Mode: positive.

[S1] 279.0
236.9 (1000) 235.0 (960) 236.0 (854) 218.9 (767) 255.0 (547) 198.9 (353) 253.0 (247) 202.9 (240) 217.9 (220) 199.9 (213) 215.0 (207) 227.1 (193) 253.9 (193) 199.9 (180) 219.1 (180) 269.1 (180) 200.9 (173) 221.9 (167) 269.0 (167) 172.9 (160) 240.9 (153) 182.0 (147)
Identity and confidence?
Reads as inorganic or metal-containing ion. Estimated probability 0.65. Elutes at 1.9 min.

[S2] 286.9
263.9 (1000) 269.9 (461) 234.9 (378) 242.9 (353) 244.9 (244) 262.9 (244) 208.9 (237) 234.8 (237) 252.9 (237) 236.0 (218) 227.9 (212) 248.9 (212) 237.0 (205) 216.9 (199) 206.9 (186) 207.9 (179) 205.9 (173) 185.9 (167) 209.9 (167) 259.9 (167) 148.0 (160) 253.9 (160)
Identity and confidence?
Reads as inorganic or metal-containing ion. Estimated probability 0.65. Elutes at 1.8 min.

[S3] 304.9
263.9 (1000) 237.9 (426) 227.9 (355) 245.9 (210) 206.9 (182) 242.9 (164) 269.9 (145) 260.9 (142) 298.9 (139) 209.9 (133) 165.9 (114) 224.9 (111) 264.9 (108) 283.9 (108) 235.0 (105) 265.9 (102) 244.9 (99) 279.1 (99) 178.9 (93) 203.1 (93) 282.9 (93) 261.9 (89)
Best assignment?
Reads as inorganic or metal-containing ion. Estimated probability 0.65. Elutes at 1.6 min.

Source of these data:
Source: Cyanobacteria
Instrument: microTOF LC
Preparation in this study: Crude extracts and 75% and 100% MeOH fractions after C8 chromatography; analysed by LC-MS on a microTOF LC instrument.
Method: microTOF LC
Setting: freshwater
Material: culture extract
Title: Freshwater Cyanobacteria Crudes and Fractions University of Hawaii at Manoa
